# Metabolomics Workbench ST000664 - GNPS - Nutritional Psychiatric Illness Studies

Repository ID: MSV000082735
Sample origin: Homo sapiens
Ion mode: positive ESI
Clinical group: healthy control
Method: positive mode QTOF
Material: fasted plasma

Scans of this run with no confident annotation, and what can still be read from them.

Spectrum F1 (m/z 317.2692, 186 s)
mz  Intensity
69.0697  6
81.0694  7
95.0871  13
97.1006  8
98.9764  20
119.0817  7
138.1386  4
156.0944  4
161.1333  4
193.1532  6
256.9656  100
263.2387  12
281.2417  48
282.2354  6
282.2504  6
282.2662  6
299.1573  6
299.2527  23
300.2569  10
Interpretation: Ion formula probably C18H37O4+. This scan alone may not settle the call. Some main peaks are unassigned, so the spectrum may be mixed.

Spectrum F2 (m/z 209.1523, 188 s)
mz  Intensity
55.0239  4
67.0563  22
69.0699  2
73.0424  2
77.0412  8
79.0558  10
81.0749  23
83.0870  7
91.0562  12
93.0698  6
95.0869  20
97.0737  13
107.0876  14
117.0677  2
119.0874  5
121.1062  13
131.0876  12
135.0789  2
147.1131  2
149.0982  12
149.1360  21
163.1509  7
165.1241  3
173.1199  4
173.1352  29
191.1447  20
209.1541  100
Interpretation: Composition C13H21O2+; not identified further. This scan alone may not settle the call. Some main peaks are unassigned, so the spectrum may be mixed.

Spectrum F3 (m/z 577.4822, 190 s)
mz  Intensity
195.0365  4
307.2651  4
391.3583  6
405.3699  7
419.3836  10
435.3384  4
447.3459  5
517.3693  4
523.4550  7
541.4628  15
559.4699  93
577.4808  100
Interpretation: C36H65O5+; most likely C36H64O5 as [M+H]+. No structure assigned. Estimated probability 0.77.
Fragment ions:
  307.2651 C20H35O2+
  391.3583 C26H47O2+
  447.3459 C28H47O4+
  523.4550 C36H59O2+ loss of 3 H2O
  541.4628 C36H61O3+ loss of 2 H2O
  559.4699 C36H63O4+ loss of H2O
  577.4808 C36H65O5+ (precursor)

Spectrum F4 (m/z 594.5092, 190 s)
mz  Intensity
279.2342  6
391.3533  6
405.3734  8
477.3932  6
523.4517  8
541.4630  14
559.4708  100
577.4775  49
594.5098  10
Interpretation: C36H68NO5+; most likely C36H64O5 as [M+NH4]+. No structure assigned. Estimated probability 0.87.
Fragment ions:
  279.2342 C18H31O2+
  405.3734 C27H49O2+
  477.3932 C30H53O4+
  523.4517 C36H59O2+ loss of H9NO3
  541.4630 C36H61O3+ loss of 2 H2O + NH3
  559.4708 C36H63O4+ loss of H2O + NH3
  594.5098 C36H68NO5+ (precursor)

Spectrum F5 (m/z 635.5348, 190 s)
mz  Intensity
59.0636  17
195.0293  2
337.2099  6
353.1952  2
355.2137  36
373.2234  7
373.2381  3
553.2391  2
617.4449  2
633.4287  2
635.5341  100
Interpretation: Ion formula probably C38H71N2O5+. This ion alone may not settle the call.

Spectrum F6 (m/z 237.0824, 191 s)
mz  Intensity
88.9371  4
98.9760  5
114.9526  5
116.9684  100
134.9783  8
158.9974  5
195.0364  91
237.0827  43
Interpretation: Probably not a sample metabolite as such: calcium adduct ion, CaC8H21O3S+. Estimated probability 0.93.

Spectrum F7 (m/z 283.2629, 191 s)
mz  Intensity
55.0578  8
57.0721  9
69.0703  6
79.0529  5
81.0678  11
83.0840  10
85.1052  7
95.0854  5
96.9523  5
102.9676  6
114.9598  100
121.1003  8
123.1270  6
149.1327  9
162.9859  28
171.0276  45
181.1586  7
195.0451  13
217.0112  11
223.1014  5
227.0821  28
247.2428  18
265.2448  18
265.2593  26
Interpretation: Composition C18H35O2+; not identified further. Some main peaks are unassigned, so the spectrum may be mixed.

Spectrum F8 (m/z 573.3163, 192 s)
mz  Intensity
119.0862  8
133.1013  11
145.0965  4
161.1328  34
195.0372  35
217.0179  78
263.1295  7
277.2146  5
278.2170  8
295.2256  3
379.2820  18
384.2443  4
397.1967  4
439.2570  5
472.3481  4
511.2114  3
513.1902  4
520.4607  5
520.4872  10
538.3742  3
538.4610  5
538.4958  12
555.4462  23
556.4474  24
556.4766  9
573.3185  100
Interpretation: By mass alone: 161.1328 C12H17+, 133.1013 C10H13+, 119.0862 C9H11+.

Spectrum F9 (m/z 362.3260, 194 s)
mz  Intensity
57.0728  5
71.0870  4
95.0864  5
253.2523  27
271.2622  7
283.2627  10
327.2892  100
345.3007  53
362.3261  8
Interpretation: Probably MG 17:0, C20H40O4, as [M+NH4]+. Estimated probability 0.83.
Fragment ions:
  95.0864 C7H11+
  253.2523 C17H33O+
  271.2622 C17H35O2+ loss of C3H9NO2
  283.2627 C18H35O2+ loss of C2H9NO2
  327.2892 C20H39O3+ loss of H2O + NH3
  345.3007 C20H41O4+ loss of NH3
  362.3261 C20H44NO4+ (precursor)

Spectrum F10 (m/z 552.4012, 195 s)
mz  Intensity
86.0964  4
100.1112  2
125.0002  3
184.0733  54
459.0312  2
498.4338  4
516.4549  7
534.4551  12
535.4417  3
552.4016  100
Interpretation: Probably LPC 20:0 or its isomer PC O-20:0, C28H58NO7P, as [M+H]+. Estimated probability 0.78.
Fragment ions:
  86.0964 C5H12N+
  100.1112 C6H14N+
  125.0002 C2H6O4P+
  184.0733 C5H15NO4P+
  552.4016 C28H59NO7P+ (precursor)

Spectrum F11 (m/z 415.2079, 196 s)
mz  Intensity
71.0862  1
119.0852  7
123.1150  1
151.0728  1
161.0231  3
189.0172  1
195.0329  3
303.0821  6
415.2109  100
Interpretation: By mass alone: 119.0852 C9H11+, 71.0862 C5H11+.

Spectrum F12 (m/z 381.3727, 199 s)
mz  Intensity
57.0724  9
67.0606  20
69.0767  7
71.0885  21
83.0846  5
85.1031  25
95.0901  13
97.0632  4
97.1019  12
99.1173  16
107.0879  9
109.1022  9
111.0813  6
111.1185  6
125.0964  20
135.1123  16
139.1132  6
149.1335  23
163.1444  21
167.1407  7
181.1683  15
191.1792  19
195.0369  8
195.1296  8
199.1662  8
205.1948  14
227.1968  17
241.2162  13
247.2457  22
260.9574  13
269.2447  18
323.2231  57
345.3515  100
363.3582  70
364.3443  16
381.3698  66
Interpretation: A weak lead: FA 25:1, C25H48O2, [M+H]+.

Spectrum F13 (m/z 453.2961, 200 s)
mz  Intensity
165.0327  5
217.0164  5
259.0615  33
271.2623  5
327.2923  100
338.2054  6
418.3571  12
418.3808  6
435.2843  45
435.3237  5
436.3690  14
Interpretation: C22H46O7P+; most likely C22H45O7P as [M+H]+. No structure assigned. Estimated probability 0.73.
Candidates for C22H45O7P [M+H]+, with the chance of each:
  0.16 CCCCCCCCCCCCCCCCC(=O)OCC(O)COP(=O)(OC)OC (in silico)
  0.84 not listed
Fragment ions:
  271.2623 C17H35O2+
  327.2923 C20H39O3+
  435.2843 C22H44O6P+ loss of H2O

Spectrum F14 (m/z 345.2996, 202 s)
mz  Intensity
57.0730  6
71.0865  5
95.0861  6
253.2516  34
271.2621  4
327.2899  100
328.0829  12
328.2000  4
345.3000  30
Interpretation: A weak lead: MG 17:0, C20H40O4, [M+H]+. Estimated probability 0.62.
Fragment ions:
  71.0865 C5H11+
  95.0861 C7H11+
  253.2516 C17H33O+ loss of C3H8O3
  271.2621 C17H35O2+ loss of C3H6O2
  327.2899 C20H39O3+ loss of H2O
  345.3000 C20H41O4+ (precursor)

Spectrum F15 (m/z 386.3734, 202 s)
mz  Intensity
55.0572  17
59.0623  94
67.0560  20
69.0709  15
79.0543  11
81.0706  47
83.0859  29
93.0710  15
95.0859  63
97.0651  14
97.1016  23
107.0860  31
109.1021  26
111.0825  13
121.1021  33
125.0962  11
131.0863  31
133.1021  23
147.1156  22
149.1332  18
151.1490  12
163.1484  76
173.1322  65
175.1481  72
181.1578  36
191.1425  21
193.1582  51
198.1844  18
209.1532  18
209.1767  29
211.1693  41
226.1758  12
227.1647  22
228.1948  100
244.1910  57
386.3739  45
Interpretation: By mass alone: 163.1484 C12H19+, 151.1490 C11H19+, 149.1332 C11H17+, 133.1021 C10H13+, 131.0863 C10H11+, 121.1021 C9H13+, 109.1021 C8H13+, 107.0860 C8H11+, 97.1016 C7H13+, 95.0859 C7H11+, 93.0710 C7H9+, 83.0859 C6H11+, 81.0706 C6H9+, 79.0543 C6H7+, 69.0709 C5H9+.

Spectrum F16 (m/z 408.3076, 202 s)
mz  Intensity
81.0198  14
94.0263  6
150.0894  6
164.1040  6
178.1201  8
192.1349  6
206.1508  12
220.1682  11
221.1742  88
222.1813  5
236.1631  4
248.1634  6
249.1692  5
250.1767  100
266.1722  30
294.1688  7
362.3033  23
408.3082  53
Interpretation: Ion formula probably C22H43NNaO4+. This ion alone may not settle the call. Estimated probability 0.75.
Fragment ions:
  94.0263 C3H5NNaO+
  150.0894 C7H13NNaO+
  164.1040 C8H15NNaO+
  178.1201 C9H17NNaO+
  192.1349 C10H19NNaO+
  206.1508 C11H21NNaO+
  221.1742 C11H25O4+
  236.1631 C12H23NNaO2+
  248.1634 C13H23NNaO2+
  250.1767 C13H25NNaO2+
  266.1722 C13H25NNaO3+
  294.1688 C14H25NNaO4+
  362.3033 C21H41NNaO2+ loss of CH2O2
  408.3082 C22H43NNaO4+ (precursor)
